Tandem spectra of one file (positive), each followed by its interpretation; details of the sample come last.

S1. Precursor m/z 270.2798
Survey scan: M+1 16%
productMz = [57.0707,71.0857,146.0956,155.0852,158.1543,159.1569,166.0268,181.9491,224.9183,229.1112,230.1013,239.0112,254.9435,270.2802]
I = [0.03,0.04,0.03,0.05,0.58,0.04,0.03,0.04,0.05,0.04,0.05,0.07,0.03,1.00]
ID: Ranked ion formulas (unconfirmed): C17H36NO+ (34% of fragment height). Elutes at 9.8 min. Energy setting: 15.

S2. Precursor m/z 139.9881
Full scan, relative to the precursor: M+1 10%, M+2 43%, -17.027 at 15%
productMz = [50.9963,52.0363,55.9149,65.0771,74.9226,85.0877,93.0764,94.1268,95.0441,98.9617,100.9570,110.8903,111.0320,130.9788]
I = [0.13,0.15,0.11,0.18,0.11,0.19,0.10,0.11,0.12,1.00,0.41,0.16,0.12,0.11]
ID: Likely inorganic or metal-containing ion. A better scan would help confirm this. Elutes at 13.5 min. Energy setting: 15.

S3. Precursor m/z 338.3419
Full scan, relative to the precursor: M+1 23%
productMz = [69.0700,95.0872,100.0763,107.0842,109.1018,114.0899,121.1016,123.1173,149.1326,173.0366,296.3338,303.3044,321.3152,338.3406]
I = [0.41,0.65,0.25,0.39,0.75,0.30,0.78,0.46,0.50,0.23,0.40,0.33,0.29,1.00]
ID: Mass differences fit C2H2O to 296.3338. Ion formula probably C22H44NO+. Elutes at 10.9 min. Energy setting: 15.

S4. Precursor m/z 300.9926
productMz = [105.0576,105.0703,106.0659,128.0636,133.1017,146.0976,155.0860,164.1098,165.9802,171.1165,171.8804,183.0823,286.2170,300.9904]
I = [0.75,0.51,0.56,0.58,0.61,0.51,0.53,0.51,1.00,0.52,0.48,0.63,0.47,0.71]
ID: The ion is C14H9N2S3+. A better scan would help confirm this. Much of the strong signal is not assigned to this ion. The spectrum may be mixed. Elutes at 9.0 min. Energy setting: 15.

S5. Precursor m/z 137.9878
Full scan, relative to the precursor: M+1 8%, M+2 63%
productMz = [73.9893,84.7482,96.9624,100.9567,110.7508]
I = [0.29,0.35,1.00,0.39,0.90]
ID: Likely inorganic or metal-containing ion. A better scan would help confirm this. Elutes at 14.9 min. Energy setting: 15.

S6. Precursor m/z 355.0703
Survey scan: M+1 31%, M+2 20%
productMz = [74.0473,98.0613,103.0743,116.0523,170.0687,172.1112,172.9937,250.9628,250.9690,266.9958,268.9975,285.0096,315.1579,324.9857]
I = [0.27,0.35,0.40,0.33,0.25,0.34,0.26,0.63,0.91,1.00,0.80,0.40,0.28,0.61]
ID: No annotation. Elutes at 12.5 min. Energy setting: 15.

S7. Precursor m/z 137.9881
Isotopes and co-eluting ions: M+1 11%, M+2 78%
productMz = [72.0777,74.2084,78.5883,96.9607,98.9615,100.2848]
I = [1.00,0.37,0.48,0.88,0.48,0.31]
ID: Likely inorganic or metal-containing ion. A better scan would help confirm this. Elutes at 14.5 min. Energy setting: 15.

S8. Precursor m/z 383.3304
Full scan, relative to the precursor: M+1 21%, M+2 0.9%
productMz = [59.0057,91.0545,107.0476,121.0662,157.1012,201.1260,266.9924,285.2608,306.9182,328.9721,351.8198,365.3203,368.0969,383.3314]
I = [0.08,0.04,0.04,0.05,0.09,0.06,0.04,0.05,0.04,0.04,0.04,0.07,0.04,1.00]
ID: Mass differences fit H2O to 365.3203. The ion is C27H43O+. A better scan would help confirm this. Elutes at 12.6 min. Energy setting: 15.

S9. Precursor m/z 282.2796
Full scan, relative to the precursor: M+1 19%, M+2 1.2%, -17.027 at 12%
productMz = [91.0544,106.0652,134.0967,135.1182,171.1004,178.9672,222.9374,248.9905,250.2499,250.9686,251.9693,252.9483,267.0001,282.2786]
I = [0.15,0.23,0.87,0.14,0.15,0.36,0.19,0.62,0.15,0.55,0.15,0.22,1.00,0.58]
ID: Ion formula probably C18H36NO+. A better scan would help confirm this. Elutes at 9.8 min. Energy setting: 15.

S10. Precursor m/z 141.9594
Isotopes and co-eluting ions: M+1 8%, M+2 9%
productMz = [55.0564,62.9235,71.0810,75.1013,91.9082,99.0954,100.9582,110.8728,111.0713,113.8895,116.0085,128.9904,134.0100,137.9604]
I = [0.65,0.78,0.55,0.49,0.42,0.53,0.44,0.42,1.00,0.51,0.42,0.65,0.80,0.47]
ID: Likely inorganic or metal-containing ion. A better scan would help confirm this. Elutes at 14.0 min. Energy setting: 15.

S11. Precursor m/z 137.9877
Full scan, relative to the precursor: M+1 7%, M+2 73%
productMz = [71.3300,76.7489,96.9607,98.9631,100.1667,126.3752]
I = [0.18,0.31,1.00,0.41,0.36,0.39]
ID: Likely inorganic or metal-containing ion. A better scan would help confirm this. Elutes at 14.7 min. Energy setting: 15.

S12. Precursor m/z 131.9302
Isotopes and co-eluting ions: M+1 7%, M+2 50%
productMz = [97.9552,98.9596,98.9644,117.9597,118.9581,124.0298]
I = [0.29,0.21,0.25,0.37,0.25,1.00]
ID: Likely inorganic or metal-containing ion. A better scan would help confirm this. Elutes at 13.7 min. Energy setting: 15.

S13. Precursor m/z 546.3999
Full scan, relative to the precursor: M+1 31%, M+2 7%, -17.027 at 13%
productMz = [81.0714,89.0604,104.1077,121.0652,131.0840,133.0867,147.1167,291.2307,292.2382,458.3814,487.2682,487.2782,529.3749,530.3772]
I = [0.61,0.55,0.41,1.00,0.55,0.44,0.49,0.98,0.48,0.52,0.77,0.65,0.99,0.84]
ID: Mass differences fit NH3 to 529.3749. Ion formula probably C29H56NO8+. Elutes at 9.3 min. Energy setting: 15.

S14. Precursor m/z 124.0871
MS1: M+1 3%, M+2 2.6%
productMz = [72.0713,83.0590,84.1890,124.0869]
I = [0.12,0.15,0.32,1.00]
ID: The ion is C6H10N3+. A better scan would help confirm this. Elutes at 12.6 min. Energy setting: 15.

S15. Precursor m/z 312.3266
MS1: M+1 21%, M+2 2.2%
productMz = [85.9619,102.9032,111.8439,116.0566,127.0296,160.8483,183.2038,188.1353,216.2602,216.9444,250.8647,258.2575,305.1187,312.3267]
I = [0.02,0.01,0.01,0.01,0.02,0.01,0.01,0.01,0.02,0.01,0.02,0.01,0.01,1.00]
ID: The ion is C20H42NO+. A better scan would help confirm this. Elutes at 11.0 min. Energy setting: 15.

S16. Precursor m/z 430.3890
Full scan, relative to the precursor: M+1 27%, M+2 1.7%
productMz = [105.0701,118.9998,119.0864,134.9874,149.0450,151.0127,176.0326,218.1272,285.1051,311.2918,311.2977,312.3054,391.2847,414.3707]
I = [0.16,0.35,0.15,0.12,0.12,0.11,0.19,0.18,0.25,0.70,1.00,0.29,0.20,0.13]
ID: Ion formula probably C25H52NO4+. This spectrum alone may not be enough to confirm it. Elutes at 8.6 min. Energy setting: 15.

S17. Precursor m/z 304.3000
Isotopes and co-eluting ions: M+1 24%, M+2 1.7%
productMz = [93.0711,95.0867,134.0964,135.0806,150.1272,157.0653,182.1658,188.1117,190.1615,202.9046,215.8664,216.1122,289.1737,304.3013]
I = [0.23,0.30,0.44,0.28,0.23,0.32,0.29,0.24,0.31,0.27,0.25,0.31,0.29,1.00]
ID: Ion formula probably C21H38N+. A better scan would help confirm this. Much of the strong signal is not assigned to this ion. Elutes at 8.0 min. Energy setting: 15.

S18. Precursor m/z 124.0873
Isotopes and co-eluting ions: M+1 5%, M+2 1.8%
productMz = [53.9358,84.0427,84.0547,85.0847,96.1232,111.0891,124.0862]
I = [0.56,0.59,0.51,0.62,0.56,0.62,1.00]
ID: The ion is C6H10N3+. A better scan would help confirm this. Much of the strong signal is not assigned to this ion. Elutes at 12.7 min. Energy setting: 15.

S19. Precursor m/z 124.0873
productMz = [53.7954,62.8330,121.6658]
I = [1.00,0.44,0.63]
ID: Ion formula probably C6H10N3+. A better scan would help confirm this. Much of the strong signal is not assigned to this ion. The spectrum may be mixed. Elutes at 13.5 min. Energy setting: 15.

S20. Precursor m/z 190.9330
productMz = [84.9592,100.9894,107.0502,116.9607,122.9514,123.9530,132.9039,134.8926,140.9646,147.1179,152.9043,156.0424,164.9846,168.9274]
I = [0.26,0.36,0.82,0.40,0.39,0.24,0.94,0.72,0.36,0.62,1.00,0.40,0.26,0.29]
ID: Likely inorganic or metal-containing ion. A better scan would help confirm this. Elutes at 15.0 min. Energy setting: 15.

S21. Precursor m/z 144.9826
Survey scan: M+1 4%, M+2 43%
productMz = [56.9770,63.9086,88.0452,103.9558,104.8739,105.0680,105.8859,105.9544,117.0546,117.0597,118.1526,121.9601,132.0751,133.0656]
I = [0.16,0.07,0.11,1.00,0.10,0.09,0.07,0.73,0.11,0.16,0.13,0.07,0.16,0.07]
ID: Unknown. Elutes at 13.3 min. Energy setting: 15.

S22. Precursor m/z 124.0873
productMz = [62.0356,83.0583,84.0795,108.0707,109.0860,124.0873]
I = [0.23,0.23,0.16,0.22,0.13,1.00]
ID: Ion formula probably C6H10N3+. A better scan would help confirm this. Elutes at 11.0 min. Energy setting: 15.

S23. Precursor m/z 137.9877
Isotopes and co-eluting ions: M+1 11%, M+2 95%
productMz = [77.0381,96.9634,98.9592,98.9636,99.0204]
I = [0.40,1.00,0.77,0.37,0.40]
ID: Likely inorganic or metal-containing ion. A better scan would help confirm this. Elutes at 14.8 min. Energy setting: 15.

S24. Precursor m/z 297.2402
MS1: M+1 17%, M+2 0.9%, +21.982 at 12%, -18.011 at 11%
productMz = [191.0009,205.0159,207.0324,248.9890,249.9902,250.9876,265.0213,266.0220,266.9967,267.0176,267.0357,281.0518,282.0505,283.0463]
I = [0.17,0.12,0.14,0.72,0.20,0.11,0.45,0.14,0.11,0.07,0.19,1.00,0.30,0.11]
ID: Likely siloxane background ion. Elutes at 9.5 min. Energy setting: 15.

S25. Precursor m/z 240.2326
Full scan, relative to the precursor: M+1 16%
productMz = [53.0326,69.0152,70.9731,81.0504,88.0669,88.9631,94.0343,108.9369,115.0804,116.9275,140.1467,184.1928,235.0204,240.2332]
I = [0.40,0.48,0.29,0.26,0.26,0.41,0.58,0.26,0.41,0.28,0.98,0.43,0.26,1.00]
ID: Ion formula probably C15H30NO+. May be an in-source fragment. Much of the strong signal is not assigned to this ion. Elutes at 7.5 min. Energy setting: 15.

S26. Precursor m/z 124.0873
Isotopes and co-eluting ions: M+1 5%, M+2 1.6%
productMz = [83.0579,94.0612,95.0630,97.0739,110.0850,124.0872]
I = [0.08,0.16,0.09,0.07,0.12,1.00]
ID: Ion formula probably C6H10N3+. A better scan would help confirm this. Elutes at 12.3 min. Energy setting: 15.

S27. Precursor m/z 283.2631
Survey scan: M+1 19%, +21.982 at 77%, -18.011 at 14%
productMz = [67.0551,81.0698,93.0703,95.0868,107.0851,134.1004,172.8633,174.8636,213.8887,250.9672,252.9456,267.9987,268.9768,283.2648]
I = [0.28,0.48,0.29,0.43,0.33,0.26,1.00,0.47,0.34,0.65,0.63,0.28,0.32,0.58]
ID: Peaks explained: 95.0868 C7H11+, 81.0698 C6H9+. Ion formula probably C18H35O2+. Much of the strong signal is not assigned to this ion. Elutes at 9.4 min. Energy setting: 15.

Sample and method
MS platform: Waters SYNAPT G2-S
